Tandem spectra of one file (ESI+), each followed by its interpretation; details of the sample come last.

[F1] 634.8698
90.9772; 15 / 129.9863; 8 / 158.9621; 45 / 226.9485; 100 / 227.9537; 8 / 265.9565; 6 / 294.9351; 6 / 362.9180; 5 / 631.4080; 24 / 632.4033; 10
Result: Likely inorganic or metal-containing ion. Estimated probability 0.80. Elutes at 11.0 min.

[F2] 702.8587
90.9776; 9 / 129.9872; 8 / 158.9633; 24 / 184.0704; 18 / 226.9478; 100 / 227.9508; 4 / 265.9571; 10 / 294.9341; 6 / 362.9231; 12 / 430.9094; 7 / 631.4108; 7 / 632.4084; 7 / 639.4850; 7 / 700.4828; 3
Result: Reads as salt cluster ion (C7H14O21P2Na9+). Estimated probability 0.82. Elutes at 11.1 min.

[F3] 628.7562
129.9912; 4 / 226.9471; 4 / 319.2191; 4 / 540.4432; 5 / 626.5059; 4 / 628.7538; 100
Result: Likely inorganic or metal-containing ion. A better scan would help confirm this. Estimated probability 0.78. Elutes at 10.7 min.

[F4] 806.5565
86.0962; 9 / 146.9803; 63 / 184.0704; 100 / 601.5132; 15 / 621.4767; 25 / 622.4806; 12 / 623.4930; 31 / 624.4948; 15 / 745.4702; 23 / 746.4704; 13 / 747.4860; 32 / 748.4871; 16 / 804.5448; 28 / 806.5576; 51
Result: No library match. Formula: undetermined. Precursor loses C3H9N to 747.4860. Small ions: 86.0962 C5H12N+. Elutes at 9.7 min.

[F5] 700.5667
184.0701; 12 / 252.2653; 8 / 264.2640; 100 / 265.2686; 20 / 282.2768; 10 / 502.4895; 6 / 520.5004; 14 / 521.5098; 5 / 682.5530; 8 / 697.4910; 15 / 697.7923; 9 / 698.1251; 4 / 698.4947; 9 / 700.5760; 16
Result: Ion formula probably C40H78NO8+. A better scan would help confirm this. Much of the strong signal is not assigned to this ion. Elutes at 9.9 min.

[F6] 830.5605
86.0972; 11 [C5H12N+] / 146.9803; 54 / 184.0712; 48 / 625.5146; 15 / 626.5151; 6 / 645.4808; 8 / 647.4962; 75 / 648.5000; 35 / 649.5061; 9 / 771.4885; 70 / 772.4905; 33 / 773.4932; 8 / 828.5460; 8 / 830.5622; 100 [C46H82NNaO8P+ precursor]
Result: Probably PC 38:5, C46H82NO8P, as [M+Na]+. A better scan would help confirm this. Estimated probability 0.86. Elutes at 9.3 min.

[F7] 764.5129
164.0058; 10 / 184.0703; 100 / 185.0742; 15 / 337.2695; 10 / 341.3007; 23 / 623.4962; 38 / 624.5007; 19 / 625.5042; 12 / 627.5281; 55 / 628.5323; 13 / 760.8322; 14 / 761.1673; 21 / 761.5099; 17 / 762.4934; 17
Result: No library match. Formula: undetermined. Precursor loses C2H8NO4P to 623.4962. Elutes at 9.9 min.

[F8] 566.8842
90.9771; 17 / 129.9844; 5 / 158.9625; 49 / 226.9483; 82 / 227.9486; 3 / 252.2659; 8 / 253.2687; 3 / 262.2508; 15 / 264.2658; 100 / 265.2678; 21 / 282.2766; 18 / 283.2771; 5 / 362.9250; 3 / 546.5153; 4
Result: Likely inorganic or metal-containing ion. A better scan would help confirm this. Estimated probability 0.66. Elutes at 11.0 min.

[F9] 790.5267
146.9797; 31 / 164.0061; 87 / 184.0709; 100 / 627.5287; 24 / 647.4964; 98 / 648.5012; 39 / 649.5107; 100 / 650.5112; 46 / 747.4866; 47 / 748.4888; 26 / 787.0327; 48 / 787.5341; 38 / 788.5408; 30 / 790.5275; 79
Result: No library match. Formula: undetermined. Precursor loses C2H8NO4P to 649.5107. Elutes at 9.7 min.

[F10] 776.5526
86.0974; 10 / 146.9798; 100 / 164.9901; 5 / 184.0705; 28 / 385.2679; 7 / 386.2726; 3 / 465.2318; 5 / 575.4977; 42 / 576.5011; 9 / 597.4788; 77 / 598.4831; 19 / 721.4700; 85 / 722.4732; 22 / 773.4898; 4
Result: Ion formula probably C45H79NO7P+. Elutes at 9.6 min.

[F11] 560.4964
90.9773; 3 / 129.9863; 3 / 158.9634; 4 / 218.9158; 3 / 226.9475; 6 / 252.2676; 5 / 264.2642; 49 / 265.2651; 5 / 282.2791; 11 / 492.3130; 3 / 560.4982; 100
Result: Likely inorganic or metal-containing ion. A better scan would help confirm this. Estimated probability 0.66. Elutes at 10.9 min.

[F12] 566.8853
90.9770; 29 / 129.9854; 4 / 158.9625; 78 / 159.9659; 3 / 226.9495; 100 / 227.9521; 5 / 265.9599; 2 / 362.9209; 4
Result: Likely inorganic or metal-containing ion. Estimated probability 0.80. Elutes at 11.4 min.

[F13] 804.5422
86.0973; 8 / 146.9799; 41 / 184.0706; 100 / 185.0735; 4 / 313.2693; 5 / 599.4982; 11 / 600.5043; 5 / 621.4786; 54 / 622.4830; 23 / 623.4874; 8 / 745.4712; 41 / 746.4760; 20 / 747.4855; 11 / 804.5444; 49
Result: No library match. Formula: undetermined. Precursor loses C3H9N to 745.4712. Small ions: 86.0973 C5H12N+. Elutes at 9.5 min.

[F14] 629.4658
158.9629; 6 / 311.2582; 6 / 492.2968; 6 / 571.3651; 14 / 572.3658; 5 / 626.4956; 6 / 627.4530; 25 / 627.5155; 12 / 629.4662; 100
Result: Ion formula probably C37H64NaO6+. What was isolated is the M+2 isotope of that ion. Elutes at 9.8 min.

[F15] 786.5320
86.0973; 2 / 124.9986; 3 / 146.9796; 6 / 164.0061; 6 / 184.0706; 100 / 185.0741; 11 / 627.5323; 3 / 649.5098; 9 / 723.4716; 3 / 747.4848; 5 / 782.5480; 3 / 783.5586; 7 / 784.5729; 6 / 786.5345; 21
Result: Ion formula probably C42H77NO10P+. A better scan would help confirm this. Elutes at 9.6 min.

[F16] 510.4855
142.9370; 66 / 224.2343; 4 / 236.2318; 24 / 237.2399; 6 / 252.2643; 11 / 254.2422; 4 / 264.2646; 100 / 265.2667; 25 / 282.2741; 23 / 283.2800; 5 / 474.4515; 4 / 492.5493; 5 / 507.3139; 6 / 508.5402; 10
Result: Ion formula probably C32H64NO3+. A better scan would help confirm this. Much of the strong signal is not assigned to this ion. Elutes at 10.3 min.

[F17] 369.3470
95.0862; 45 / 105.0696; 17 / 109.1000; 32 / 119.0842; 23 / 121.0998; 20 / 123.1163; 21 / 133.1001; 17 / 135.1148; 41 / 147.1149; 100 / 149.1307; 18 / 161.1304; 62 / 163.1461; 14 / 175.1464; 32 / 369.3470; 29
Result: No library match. Formula: undetermined. Small ions: 123.1163 C9H15+, 105.0696 C8H9+, 95.0862 C7H11+. Elutes at 10.5 min.

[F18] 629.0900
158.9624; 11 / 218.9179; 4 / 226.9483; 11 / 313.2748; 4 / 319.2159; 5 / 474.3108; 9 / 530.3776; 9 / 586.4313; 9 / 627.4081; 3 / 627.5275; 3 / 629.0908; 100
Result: Likely inorganic or metal-containing ion. A better scan would help confirm this. Estimated probability 0.78. Elutes at 10.7 min.

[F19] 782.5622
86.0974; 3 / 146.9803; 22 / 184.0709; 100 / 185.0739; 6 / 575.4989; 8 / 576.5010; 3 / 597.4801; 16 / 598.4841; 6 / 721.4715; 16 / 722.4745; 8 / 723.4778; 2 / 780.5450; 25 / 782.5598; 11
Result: Ion formula probably C42H82NNaO8P+. A better scan would help confirm this. Estimated probability 0.73. Elutes at 9.5 min.

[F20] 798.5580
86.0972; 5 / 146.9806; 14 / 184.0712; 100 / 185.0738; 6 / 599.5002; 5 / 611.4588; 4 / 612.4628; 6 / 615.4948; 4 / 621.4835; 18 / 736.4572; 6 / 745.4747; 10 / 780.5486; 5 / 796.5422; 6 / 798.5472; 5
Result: Ion formula probably C44H81NO9P+. A better scan would help confirm this. Elutes at 9.3 min.

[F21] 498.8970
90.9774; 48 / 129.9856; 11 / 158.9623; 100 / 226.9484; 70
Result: Reads as salt cluster ion (C7H3O10F6Na6+). Estimated probability 0.96. Elutes at 10.8 min.

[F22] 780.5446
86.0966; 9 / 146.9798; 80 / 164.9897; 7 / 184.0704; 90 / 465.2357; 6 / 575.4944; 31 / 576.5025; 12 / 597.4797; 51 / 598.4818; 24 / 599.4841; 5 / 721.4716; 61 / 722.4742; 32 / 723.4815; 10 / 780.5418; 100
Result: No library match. Formula: undetermined. Precursor loses C3H9N to 721.4716. Small ions: 86.0966 C5H12N+. Elutes at 10.1 min.

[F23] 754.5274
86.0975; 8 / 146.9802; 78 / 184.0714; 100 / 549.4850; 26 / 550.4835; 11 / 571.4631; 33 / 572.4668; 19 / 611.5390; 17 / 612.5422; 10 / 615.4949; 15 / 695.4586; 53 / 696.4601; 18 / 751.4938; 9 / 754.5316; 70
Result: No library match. Formula: undetermined. Precursor loses C3H9N to 695.4586. Small ions: 86.0975 C5H12N+. Elutes at 9.2 min.

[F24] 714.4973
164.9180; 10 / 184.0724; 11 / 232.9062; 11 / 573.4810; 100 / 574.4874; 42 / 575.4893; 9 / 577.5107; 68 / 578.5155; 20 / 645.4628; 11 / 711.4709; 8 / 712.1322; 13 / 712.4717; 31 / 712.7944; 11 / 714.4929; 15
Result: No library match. Formula: undetermined. Precursor loses C2H8NO4P to 573.4810. Elutes at 9.9 min.

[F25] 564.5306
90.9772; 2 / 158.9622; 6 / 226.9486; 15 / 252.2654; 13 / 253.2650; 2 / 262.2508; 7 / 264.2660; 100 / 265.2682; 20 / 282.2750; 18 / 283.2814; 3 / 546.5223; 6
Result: Composition C36H70NO3+; not identified further. A better scan would help confirm this. Elutes at 10.9 min.

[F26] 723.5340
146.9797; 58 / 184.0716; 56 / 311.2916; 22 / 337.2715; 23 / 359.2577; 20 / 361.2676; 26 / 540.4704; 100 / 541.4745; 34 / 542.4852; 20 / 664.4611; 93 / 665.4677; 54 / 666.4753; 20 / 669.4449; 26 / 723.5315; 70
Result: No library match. Formula: undetermined. Precursor loses C3H9N to 664.4611. Elutes at 9.3 min.

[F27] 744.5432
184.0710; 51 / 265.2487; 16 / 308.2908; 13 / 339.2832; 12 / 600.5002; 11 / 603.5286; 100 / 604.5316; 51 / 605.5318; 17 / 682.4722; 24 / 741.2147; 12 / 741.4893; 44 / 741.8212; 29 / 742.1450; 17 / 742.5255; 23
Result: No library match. Formula: undetermined. Precursor loses C2H8NO4P to 603.5286. Elutes at 10.0 min.

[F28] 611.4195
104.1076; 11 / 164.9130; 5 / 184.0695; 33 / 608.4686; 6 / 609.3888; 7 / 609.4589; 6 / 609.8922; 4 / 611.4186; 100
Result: Ion formula probably C33H60N2O6P+. A better scan would help confirm this. Elutes at 9.7 min.

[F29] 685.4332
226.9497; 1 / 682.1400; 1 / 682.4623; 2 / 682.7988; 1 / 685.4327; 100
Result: Composition C42H63NaO4P+; not identified further. This ion alone may not settle the call. Elutes at 11.3 min.

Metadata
Species: Mus musculus
Acquired on: impact
Preparation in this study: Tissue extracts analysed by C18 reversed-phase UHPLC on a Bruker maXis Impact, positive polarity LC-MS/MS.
This injection: treatment: Candida colonization; method: C18 RP-UHPLC positive maXis Impact; material: cervix
